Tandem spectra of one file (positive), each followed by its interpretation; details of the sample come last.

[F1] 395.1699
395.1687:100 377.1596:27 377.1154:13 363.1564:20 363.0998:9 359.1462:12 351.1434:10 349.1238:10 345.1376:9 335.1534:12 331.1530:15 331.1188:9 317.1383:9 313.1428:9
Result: Likely formula C20H26O8 ([M+H]+, ion C20H27O8+). Elutes at 4.7 min.

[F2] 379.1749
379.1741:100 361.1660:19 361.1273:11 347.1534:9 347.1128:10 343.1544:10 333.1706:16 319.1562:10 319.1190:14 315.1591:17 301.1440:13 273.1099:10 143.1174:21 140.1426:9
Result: The ion is C20H27O7+. A better scan would help confirm this. Elutes at 5.4 min.

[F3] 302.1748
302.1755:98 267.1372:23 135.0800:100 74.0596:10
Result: [M+H]+ of C18H23NO3; best candidate, uncertain: 4-[2-[4-(3-amino-2-hydroxypropoxy)phenyl]propan-2-yl]phenol, CC(C)(c1ccc(O)cc1)c1ccc(OCC(O)CN)cc1. Elutes at 5.0 min.
Chance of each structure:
4-[2-[4-(3-amino-2-hydroxypropoxy)phenyl]propan-2-yl]phenol, CC(C)(c1ccc(O)cc1)c1ccc(OCC(O)CN)cc1 as [M+H]+: 0.60
4-[2-[4-(oxiran-2-ylmethoxy)phenyl]propan-2-yl]phenol, CC(C)(c1ccc(O)cc1)c1ccc(OCC2CO2)cc1 as [M+NH4]+: 0.03
not listed: 0.37
Peak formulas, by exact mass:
74.0596: C3H8NO+
135.0800: C9H11O+
267.1372: C18H19O2+
302.1755: C18H24NO3+ precursor

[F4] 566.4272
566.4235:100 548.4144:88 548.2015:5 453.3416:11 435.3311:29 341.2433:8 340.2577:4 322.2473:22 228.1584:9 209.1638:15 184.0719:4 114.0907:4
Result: Likely formula C30H55N5O5 ([M+H]+, ion C30H56N5O5+). Elutes at 4.4 min.
Chance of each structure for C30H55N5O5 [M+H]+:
O=C1CCCCCNC(=O)CCCCCNC(=O)CCCCCNC(=O)CCCCCNC(=O)CCCCCN1: 0.45
not listed: 0.55
Peak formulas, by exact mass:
114.0907: C6H12NO+
209.1638: C12H21N2O+
228.1584: C12H22NO3+
322.2473: C18H32N3O2+
340.2577: C18H34N3O3+
435.3311: C24H43N4O3+
453.3416: C24H45N4O4+
548.4144: C30H54N5O4+
566.4235: C30H56N5O5+ precursor

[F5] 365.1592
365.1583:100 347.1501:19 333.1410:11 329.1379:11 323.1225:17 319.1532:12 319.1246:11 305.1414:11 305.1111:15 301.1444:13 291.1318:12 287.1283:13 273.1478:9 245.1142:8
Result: The ion is C19H25O7+. A better scan would help confirm this. Elutes at 5.0 min.

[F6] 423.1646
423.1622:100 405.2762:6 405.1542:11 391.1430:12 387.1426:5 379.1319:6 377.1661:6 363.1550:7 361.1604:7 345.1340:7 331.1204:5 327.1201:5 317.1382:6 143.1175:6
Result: Ion formula probably C21H27O9+. Elutes at 4.8 min.

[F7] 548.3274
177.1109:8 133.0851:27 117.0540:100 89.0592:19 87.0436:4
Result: [M+NH4]+ of C23H46O13, probably COC(=O)COCCOCCOCCOCCOCCOCCOCCOCCOCCOCCO. Likely class: Carboxylic acids and derivatives. Elutes at 4.5 min.
Chance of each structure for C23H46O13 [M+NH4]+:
COC(=O)COCCOCCOCCOCCOCCOCCOCCOCCOCCOCCO: 0.73
O=C(O)CCOCCOCCOCCOCCOCCOCCOCCOCCOCCOCCO: 0.04
not listed: 0.23
Peak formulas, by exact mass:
87.0436: C4H7O2+
89.0592: C4H9O2+ (piece *CCOCCO)
117.0540: C5H9O3+
133.0851: C6H13O3+ (piece *CCOCCOCCO)
177.1109: C8H17O4+ (piece *CCOCCOCCOCCO)

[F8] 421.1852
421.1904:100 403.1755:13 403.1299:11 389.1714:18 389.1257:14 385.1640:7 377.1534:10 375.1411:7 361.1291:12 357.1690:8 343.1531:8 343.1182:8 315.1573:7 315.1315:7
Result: Precursor loses C2H6O to 375.1411, CH2O2 + H2O to 357.1690. Elutes at 5.3 min.

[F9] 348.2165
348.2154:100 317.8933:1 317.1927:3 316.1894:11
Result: Ion formula probably C20H30NO4+. Elutes at 4.2 min.
Peak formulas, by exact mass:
316.1894: C19H26NO3+
348.2154: C20H30NO4+ precursor

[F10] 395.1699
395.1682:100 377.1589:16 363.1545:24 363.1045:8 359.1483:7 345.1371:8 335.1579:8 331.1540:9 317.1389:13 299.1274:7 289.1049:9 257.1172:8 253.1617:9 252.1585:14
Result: Likely formula C20H26O8 ([M+H]+, ion C20H27O8+). Elutes at 5.2 min.

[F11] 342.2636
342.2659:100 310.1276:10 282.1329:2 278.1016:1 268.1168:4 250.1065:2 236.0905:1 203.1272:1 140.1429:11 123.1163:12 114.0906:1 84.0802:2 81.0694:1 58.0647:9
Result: Small ions: 140.1429 C9H18N+, 123.1163 C9H15+, 114.0906 C6H12NO+, 84.0802 C5H10N+, 81.0694 C6H9+, 58.0647 C3H8N+. Elutes at 5.1 min.

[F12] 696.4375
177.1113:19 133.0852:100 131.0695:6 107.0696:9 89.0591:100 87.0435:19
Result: [M+NH4]+ of C30H62O16, probably HO-PEG15-OH, OCCOCCOCCOCCOCCOCCOCCOCCOCCOCCOCCOCCOCCOCCOCCO. Elutes at 4.4 min.
Chance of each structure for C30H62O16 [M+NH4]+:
HO-PEG15-OH, OCCOCCOCCOCCOCCOCCOCCOCCOCCOCCOCCOCCOCCOCCOCCO: 0.89
not listed: 0.11
Peak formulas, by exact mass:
87.0435: C4H7O2+
89.0591: C4H9O2+ (piece *CCOCCO)
107.0696: C4H11O3+ (piece *OCCOCCO)
131.0695: C6H11O3+
133.0852: C6H13O3+ (piece *CCOCCOCCO)
177.1113: C8H17O4+ (piece *CCOCCOCCOCCO)

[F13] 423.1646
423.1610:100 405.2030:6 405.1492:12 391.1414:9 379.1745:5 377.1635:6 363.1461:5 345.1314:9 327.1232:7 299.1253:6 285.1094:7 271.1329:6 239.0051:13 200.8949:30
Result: Ion formula probably C21H27O9+. Elutes at 5.1 min.

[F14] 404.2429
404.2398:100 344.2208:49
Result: The ion is C23H34NO5+. A better scan would help confirm this. Elutes at 5.1 min.
Peak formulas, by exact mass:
344.2208: C21H30NO3+
404.2398: C23H34NO5+ precursor

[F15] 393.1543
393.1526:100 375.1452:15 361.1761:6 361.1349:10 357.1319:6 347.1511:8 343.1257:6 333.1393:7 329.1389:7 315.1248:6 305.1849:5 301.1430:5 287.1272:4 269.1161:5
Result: The ion is C20H25O8+. A better scan would help confirm this. Elutes at 4.6 min.

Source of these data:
Source given for the study: environmental samples
MS platform: LTQ Orbitrap Elite
Method: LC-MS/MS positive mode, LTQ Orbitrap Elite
Latitude and longitude as deposited: 32.87 N, 117.26 W
Material: seawater or river water
Extract: PPL solid-phase extraction
Setting: surf zone
Study: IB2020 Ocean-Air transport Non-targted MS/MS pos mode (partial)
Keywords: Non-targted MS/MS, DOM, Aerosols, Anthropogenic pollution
